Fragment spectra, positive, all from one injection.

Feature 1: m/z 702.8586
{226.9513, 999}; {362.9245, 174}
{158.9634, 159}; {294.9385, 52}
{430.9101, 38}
Probably not a sample metabolite as such: salt cluster ion, C7H14O21P2Na9+. Observed at 1218 s.

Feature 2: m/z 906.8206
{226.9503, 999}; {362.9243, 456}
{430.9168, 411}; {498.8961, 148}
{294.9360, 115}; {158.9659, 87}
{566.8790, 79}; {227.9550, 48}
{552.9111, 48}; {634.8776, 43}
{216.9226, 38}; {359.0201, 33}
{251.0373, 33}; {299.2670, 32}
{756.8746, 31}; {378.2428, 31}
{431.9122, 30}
Probably not a sample metabolite as such: salt cluster ion, C13H13O26Na14+. Observed at 1221 s.

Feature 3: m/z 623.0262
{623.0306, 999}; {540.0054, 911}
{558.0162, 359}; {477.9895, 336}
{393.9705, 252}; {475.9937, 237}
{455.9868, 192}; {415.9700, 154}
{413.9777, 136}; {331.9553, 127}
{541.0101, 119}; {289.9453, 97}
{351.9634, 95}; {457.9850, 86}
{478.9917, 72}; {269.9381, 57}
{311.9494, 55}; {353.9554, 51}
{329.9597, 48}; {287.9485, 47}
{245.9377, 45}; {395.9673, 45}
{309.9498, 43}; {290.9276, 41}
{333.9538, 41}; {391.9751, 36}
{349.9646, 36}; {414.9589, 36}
Likely inorganic or metal-containing ion. Observed at 1183 s.

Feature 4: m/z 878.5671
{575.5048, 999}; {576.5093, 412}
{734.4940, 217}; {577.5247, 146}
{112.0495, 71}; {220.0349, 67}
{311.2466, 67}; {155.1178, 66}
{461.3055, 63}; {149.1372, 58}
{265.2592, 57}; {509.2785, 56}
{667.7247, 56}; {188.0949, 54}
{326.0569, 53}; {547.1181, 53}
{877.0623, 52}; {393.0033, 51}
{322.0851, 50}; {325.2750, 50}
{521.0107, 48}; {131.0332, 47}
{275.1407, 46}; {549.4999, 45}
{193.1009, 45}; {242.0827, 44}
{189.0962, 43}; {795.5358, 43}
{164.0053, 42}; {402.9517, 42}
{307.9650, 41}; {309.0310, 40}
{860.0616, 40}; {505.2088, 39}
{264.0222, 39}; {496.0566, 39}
Ion formula probably C45H85NO13P+. This scan alone may not settle the call. Observed at 1143 s.

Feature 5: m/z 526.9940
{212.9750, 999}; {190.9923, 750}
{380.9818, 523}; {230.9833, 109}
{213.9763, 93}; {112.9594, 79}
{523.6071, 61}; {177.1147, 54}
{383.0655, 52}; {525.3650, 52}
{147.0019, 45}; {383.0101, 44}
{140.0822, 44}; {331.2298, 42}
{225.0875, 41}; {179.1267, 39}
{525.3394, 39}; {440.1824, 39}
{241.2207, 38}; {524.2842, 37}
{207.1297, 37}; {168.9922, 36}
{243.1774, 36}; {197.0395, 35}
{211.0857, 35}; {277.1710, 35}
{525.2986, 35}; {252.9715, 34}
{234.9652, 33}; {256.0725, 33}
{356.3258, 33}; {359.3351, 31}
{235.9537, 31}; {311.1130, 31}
Likely inorganic or metal-containing ion. Observed at 1201 s.

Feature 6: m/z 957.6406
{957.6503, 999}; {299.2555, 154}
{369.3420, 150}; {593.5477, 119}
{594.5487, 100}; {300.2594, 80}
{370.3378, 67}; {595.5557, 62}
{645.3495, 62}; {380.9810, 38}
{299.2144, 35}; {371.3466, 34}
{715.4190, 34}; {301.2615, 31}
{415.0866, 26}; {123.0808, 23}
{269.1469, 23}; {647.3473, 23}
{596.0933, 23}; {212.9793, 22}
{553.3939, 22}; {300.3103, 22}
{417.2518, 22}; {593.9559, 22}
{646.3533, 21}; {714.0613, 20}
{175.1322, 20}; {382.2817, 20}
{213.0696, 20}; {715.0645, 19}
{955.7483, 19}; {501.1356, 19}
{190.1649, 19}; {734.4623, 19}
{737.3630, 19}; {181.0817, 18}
Main product ions: 299.2555 C18H35O3+, 123.0808 C8H11O+. Tentatively the lipid PI 43:4 (C52H93O13P, [M+H]+). Observed at 1196 s.

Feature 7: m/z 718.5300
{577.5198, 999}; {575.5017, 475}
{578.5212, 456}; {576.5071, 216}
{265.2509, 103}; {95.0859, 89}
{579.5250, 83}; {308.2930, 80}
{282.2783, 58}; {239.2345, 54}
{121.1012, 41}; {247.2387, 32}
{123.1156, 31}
Formula candidates: C42H72NO8+ (score 0.15, explains 97%). Observed at 1179 s.

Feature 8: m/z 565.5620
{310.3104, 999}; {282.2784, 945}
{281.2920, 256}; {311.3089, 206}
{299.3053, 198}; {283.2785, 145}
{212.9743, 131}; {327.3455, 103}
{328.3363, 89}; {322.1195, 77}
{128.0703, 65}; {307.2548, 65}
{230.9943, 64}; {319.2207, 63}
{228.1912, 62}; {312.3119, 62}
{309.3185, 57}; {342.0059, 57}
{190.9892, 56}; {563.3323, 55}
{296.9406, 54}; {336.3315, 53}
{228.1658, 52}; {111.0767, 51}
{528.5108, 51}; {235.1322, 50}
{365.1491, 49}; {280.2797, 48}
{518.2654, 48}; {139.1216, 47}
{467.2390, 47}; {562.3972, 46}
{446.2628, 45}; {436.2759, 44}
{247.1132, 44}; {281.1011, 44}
[M+H]+ of C36H72N2O2; a weak lead is N-[2-(hexadecanoylamino)ethyl]octadecanamide, CCCCCCCCCCCCCCCCCC(=O)NCCNC(=O)CCCCCCCCCCCCCCC or something close to it. This scan alone may not settle the call. Observed at 1185 s.
Possible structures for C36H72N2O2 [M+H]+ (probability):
N-[2-(hexadecanoylamino)ethyl]octadecanamide, CCCCCCCCCCCCCCCCCC(=O)NCCNC(=O)CCCCCCCCCCCCCCC: 0.65
other: 0.35

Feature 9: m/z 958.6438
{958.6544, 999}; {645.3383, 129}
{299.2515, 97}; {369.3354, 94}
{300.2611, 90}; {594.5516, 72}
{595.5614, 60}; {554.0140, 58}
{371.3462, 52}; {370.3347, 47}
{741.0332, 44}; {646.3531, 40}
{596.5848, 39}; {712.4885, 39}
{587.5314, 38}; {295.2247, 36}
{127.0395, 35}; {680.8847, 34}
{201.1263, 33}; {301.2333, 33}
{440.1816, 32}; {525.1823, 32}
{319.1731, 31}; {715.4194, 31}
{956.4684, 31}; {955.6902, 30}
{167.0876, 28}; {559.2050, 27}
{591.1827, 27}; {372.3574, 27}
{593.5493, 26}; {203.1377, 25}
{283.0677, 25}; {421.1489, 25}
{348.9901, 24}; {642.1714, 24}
Assigned ions: 646.3531 C28H57NO13P+, 645.3383 C32H54O11P+, 370.3347 C22H44NO3+, 369.3354 C23H45O3+, 295.2247 C18H31O3+, 127.0395 C6H7O3+. Ion formula probably C51H93NO13P+. Observed at 1183 s.

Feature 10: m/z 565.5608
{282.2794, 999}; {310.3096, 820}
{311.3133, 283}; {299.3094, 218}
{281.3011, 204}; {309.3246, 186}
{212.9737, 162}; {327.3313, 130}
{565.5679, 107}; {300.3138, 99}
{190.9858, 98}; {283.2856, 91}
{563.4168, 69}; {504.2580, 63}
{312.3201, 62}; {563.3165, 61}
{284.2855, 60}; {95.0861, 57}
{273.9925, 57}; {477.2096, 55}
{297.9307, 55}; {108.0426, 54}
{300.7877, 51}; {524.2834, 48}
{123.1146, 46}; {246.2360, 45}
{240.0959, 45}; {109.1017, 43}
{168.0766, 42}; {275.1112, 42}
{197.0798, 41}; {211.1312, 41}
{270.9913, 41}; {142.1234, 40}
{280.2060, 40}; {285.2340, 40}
[M+H]+ of C36H72N2O2; a weak lead is N-[2-(hexadecanoylamino)ethyl]octadecanamide, CCCCCCCCCCCCCCCCCC(=O)NCCNC(=O)CCCCCCCCCCCCCCC or something close to it. This scan alone may not settle the call. Observed at 1187 s.
Possible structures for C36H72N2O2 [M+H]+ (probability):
N-[2-(hexadecanoylamino)ethyl]octadecanamide, CCCCCCCCCCCCCCCCCC(=O)NCCNC(=O)CCCCCCCCCCCCCCC: 0.64
other: 0.36

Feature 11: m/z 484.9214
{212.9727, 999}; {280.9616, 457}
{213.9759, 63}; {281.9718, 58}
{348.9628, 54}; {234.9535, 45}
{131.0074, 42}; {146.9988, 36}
Likely inorganic or metal-containing ion. Observed at 1214 s.

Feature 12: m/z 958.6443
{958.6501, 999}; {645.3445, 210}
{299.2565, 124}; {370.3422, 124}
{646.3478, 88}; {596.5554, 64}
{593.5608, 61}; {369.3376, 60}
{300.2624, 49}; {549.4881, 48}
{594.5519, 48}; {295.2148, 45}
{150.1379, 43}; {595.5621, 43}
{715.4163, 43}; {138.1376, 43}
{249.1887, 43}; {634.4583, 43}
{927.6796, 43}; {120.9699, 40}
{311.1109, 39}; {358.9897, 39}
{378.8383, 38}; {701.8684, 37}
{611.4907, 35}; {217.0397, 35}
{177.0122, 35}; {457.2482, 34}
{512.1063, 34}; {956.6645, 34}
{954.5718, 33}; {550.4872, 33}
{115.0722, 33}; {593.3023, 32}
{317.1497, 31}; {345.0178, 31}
Ion formula probably C51H93NO13P+. This scan alone may not settle the call. Observed at 1166 s.

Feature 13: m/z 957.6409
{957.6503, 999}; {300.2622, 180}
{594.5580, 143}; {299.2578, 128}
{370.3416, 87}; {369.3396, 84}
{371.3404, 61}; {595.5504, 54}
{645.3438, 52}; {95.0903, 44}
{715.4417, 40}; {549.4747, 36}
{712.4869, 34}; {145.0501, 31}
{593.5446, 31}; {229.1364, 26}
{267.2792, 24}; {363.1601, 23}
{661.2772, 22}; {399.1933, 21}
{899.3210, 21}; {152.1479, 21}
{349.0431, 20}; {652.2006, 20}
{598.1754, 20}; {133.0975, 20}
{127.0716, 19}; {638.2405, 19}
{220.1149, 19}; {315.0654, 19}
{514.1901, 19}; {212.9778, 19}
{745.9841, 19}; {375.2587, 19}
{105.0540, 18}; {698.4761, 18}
Fragments: 715.4417 C34H68O13P+, 595.5504 C41H71O2+, 369.3396 C23H45O3+, 299.2578 C18H35O3+. Ion formula probably C52H94O13P+. Observed at 1160 s.

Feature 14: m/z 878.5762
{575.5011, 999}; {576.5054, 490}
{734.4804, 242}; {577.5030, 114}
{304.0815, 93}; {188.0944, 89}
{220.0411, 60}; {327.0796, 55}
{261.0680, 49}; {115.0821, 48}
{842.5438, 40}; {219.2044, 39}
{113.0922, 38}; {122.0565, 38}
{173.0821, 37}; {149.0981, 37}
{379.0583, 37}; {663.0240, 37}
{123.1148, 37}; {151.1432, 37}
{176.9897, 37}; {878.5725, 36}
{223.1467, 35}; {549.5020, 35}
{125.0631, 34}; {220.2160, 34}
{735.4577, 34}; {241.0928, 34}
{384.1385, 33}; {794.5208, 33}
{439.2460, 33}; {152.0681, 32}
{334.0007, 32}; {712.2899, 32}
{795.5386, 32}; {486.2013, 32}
Ion formula probably C45H85NO13P+. Likely class: Glycerophospholipids. Observed at 1150 s.

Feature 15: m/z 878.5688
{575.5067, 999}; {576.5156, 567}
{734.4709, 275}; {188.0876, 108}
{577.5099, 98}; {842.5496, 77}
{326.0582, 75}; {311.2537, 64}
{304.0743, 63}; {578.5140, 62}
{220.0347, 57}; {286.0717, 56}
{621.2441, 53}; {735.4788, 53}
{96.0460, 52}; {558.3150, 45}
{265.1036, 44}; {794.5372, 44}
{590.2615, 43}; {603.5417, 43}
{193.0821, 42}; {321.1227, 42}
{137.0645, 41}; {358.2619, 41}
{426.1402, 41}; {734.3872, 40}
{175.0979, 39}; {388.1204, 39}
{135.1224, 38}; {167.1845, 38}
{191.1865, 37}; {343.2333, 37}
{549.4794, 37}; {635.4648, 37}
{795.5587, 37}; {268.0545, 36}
Ion formula probably C45H85NO13P+. This scan alone may not settle the call. Observed at 1149 s.

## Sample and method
Species named by the depositors: Colostethus panamansis
Mass spectrometer: maXis
Sample metadata: medium: R2A broth; extract: ethyl acetate; setting: ventral skin
Study: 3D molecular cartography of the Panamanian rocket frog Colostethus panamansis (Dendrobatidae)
Keywords: Colostethus panamansis, 3D molecular cartography, skin-associated bacteria
